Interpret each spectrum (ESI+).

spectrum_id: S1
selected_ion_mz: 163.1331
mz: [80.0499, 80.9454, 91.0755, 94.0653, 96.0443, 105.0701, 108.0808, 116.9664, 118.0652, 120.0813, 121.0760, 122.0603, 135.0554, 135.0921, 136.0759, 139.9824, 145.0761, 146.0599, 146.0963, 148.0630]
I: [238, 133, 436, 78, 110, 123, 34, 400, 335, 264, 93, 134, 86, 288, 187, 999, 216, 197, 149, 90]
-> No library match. Formula: undetermined. By mass alone: 91.0755 C4H11O2+. Observed at 1.5 min.

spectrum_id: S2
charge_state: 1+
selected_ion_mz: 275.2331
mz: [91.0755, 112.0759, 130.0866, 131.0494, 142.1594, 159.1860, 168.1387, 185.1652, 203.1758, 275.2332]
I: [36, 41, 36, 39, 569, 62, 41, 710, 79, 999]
label: ["C4H11O2+", "C6H10NO+", "C6H12NO2+", null, "C9H20N+", "C9H23N2+", null, "C10H21N2O+ (loss of C4H10O2)", "C10H23N2O2+ (loss of C4H8O)", "C14H31N2O3+ (precursor)"]
-> Ion formula probably C14H31N2O3+. Estimated probability 0.59. Observed at 2.1 min.

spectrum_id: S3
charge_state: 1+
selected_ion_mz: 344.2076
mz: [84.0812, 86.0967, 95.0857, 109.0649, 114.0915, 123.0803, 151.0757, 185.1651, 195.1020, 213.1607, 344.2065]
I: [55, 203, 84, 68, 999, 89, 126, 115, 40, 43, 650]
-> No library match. Formula: undetermined. By mass alone: 95.0857 C7H11+, 86.0967 C5H12N+, 84.0812 C5H10N+. Observed at 2.2 min.

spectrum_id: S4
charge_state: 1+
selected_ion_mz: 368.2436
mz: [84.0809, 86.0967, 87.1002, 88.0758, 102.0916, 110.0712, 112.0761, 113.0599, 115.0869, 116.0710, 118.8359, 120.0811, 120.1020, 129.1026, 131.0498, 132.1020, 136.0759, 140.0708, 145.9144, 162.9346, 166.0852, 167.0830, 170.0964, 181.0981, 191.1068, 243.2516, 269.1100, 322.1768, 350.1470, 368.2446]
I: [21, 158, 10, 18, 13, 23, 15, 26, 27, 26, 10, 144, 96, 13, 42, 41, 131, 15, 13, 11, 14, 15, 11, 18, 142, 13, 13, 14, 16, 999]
label: ["C5H10N+", "C5H12N+", null, "C4H10NO+", "C5H12NO+", null, "C6H10NO+", "C6H9O2+", null, "C5H10NO2+", null, "C8H10N+", "C5H14NO2+", null, "C9H7O+", "C6H14NO2+", "C8H10NO+", "C7H10NO2+", null, null, null, null, "C12H12N+", null, "C12H15O2+", null, null, null, null, "C20H34NO5+ (precursor)"]
-> Ion formula probably C20H34NO5+. Estimated probability 0.59. Observed at 2.4 min.

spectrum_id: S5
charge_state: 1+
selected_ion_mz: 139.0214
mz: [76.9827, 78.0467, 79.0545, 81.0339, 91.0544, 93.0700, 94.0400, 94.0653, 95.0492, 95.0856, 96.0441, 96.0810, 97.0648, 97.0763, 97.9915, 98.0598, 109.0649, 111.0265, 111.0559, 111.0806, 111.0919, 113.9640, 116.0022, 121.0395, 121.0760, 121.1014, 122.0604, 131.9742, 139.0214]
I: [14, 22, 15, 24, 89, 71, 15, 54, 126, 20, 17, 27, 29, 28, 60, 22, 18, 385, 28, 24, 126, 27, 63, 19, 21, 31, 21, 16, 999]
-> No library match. Formula: undetermined. Precursor loses CO to 111.0265. By mass alone: 91.0544 C7H7+, 81.0339 C5H5O+. Observed at 2.6 min.

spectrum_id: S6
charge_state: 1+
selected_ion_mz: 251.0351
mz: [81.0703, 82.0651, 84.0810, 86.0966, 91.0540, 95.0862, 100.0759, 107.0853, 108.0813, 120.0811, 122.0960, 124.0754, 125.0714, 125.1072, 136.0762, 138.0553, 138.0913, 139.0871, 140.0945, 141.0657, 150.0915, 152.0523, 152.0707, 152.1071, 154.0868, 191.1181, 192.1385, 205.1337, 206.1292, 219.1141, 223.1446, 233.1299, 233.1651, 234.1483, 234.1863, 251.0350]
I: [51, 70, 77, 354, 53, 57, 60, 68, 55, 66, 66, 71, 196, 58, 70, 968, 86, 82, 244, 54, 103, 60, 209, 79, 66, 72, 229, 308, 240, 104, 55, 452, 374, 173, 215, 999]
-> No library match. Formula: undetermined. By mass alone: 141.0657 C6H9N2O2+, 125.0714 C6H9N2O+, 100.0759 C5H10NO+, 84.0810 C5H10N+, 82.0651 C5H8N+. Observed at 2.6 min.

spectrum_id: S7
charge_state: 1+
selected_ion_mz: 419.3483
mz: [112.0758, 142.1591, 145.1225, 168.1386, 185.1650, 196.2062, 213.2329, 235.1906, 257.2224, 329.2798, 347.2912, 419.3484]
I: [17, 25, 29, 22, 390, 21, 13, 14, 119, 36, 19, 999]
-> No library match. Tentative formulas, best first: C22H47N2O5+ (97% of fragment height). By mass alone: 142.1591 C9H20N+. Observed at 2.9 min.

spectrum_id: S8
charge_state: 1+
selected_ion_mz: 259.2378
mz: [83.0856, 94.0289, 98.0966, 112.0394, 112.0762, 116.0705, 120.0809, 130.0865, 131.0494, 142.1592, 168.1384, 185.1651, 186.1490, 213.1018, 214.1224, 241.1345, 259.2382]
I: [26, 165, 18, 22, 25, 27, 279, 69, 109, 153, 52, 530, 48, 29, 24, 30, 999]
label: ["C6H11+", null, null, null, "C6H10NO+", "C5H10NO2+", "C8H10N+", "C6H12NO2+", null, "C9H20N+", null, "C10H21N2O+ (loss of C4H10O)", "C10H20NO2+ (loss of C4H11N)", null, null, null, "C14H31N2O2+ (precursor)"]
-> Ion C14H31N2O2+, likely [M+H]+ of C14H30N2O2; structure open. Estimated probability 0.81. Observed at 3.0 min.
Ranked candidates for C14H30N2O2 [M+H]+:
- butyl N-[5-(diethylamino)pentan-2-yl]carbamate, CCCCOC(=O)NC(C)CCCN(CC)CC: 0.19
- tert-butyl N-(9-aminononyl)carbamate, CC(C)(C)OC(=O)NCCCCCCCCCN: 0.09
- butyl N-(9-aminononyl)carbamate, CCCCOC(=O)NCCCCCCCCCN: 0.04
- something else: 0.68

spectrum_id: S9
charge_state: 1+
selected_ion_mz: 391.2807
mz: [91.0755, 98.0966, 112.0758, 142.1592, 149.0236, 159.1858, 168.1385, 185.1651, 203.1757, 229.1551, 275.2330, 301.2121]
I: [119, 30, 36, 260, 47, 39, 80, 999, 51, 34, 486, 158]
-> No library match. Tentative formulas, best first: C19H39N2O6+ (100% of fragment height). If right, neutral C19H38N2O6, [M+H]+. Assuming C19H39N2O6+: fragments: 301.2121 C15H29N2O4+, 275.2330 C14H31N2O3+, 203.1757 C10H23N2O2+, 185.1651 C10H21N2O+, 168.1385 C10H18NO+, 149.0236 C8H5O3+, 142.1592 C9H20N+, 91.0755 C4H11O2+. Observed at 3.2 min.

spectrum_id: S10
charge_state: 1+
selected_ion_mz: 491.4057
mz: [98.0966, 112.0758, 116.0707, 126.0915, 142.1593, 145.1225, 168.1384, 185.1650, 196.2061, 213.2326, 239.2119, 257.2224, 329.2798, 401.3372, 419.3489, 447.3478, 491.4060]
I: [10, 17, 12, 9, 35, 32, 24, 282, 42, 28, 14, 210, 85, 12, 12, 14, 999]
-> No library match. Tentative formulas, best first: C26H55N2O6+ (96% of fragment height). Assuming C26H55N2O6+: fragment formulas: 419.3489 C22H47N2O5+, 401.3372 C22H45N2O4+, 329.2798 C18H37N2O3+, 257.2224 C14H29N2O2+, 239.2119 C14H27N2O+, 213.2326 C13H29N2+, 196.2061 C13H26N+, 185.1650 C10H21N2O+, 168.1384 C10H18NO+, 145.1225 C8H17O2+, 142.1593 C9H20N+, 116.0707 C5H10NO2+, 112.0758 C6H10NO+. Observed at 3.3 min.

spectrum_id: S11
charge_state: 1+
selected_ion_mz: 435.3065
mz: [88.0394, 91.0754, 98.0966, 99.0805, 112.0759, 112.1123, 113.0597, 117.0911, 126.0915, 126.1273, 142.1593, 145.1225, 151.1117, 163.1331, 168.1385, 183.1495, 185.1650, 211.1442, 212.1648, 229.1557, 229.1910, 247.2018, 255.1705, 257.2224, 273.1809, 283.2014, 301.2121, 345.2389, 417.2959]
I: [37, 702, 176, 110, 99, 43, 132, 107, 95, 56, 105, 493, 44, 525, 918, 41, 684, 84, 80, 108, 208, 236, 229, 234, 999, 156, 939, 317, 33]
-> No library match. Tentative formulas, best first: C21H43N2O7+ (92% of fragment height). Assuming C21H43N2O7+: assigned ions: 345.2389 C17H33N2O5+, 301.2121 C15H29N2O4+, 273.1809 C13H25N2O4+, 257.2224 C14H29N2O2+, 247.2018 C12H27N2O3+, 229.1910 C12H25N2O2+, 229.1557 C11H21N2O3+, 212.1648 C12H22NO2+, 211.1442 C11H19N2O2+, 185.1650 C10H21N2O+, 183.1495 C10H19N2O+, 168.1385 C10H18NO+, 163.1331 C8H19O3+, 151.1117 C10H15O+, 145.1225 C8H17O2+, 142.1593 C9H20N+, 126.1273 C8H16N+, 126.0915 C7H12NO+, 117.0911 C6H13O2+, 113.0597 C6H9O2+, 112.1123 C7H14N+, 112.0759 C6H10NO+, 99.0805 C6H11O+, 98.0966 C6H12N+, 91.0754 C4H11O2+. Observed at 3.3 min.

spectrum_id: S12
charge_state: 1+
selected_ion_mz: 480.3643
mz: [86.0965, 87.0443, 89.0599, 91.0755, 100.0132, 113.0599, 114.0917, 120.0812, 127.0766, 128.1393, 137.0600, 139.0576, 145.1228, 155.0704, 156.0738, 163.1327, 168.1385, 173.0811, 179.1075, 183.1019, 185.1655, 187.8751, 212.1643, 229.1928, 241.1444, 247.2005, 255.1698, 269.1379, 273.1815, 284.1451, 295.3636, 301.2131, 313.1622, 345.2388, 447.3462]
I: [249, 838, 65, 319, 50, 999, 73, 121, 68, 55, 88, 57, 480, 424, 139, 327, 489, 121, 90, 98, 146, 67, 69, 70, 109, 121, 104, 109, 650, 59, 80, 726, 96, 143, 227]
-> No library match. Formula: undetermined. By mass alone: 163.1327 C8H19O3+, 145.1228 C8H17O2+, 120.0812 C8H10N+, 114.0917 C6H12NO+, 91.0755 C4H11O2+, 89.0599 C4H9O2+, 87.0443 C4H7O2+, 86.0965 C5H12N+. Observed at 3.4 min.

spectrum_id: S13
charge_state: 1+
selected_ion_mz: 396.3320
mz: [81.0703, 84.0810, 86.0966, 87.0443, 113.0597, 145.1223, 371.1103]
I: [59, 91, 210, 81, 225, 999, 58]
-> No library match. Formula: undetermined. By mass alone: 87.0443 C4H7O2+, 86.0966 C5H12N+, 84.0810 C5H10N+, 81.0703 C6H9+. Observed at 3.4 min.

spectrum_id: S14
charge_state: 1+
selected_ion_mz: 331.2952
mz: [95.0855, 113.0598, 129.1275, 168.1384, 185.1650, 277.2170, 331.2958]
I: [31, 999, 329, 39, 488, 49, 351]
label: [null, "C6H9O2+", "C8H17O+", null, "C10H21N2O+", null, "C18H39N2O3+ (precursor)"]
-> Ion formula probably C18H39N2O3+. Another ion of the same compound would help confirm this. Estimated probability 0.63. Observed at 3.5 min.

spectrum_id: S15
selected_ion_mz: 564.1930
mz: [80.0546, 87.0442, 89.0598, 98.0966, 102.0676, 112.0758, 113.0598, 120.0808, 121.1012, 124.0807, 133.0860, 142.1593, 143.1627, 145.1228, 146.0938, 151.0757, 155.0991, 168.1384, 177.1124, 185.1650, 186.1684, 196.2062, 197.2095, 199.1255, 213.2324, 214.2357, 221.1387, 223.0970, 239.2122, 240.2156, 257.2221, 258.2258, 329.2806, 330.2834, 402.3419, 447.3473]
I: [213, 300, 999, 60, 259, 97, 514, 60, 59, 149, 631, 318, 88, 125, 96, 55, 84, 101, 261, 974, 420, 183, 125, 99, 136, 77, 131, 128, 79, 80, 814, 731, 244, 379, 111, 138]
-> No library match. Formula: undetermined. By mass alone: 145.1228 C8H17O2+, 142.1593 C9H20N+, 121.1012 C9H13+, 120.0808 C8H10N+, 98.0966 C6H12N+, 89.0598 C4H9O2+, 87.0442 C4H7O2+. Observed at 3.6 min.

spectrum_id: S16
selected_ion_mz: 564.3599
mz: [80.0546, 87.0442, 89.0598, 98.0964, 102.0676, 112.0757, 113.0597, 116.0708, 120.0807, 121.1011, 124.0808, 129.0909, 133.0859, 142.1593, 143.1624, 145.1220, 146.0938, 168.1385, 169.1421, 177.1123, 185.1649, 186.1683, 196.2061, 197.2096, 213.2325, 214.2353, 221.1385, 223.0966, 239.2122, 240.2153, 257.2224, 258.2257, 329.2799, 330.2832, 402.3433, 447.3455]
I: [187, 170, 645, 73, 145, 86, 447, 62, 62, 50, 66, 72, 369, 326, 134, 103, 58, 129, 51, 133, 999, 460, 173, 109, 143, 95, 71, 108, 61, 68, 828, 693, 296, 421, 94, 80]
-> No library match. Formula: undetermined. By mass alone: 142.1593 C9H20N+, 120.0807 C8H10N+, 116.0708 C5H10NO2+, 98.0964 C6H12N+, 89.0598 C4H9O2+, 87.0442 C4H7O2+. Observed at 3.6 min.

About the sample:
Organism or sample type: Homo sapiens
Mass spectrometer: Q Exactive
Material: tooth powder
Clinical group: no disease reported
Method: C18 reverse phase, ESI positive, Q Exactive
Extract: methanol-water (1:1)
Study: phase2 1000 teeth
Keywords: Teeth, Stains
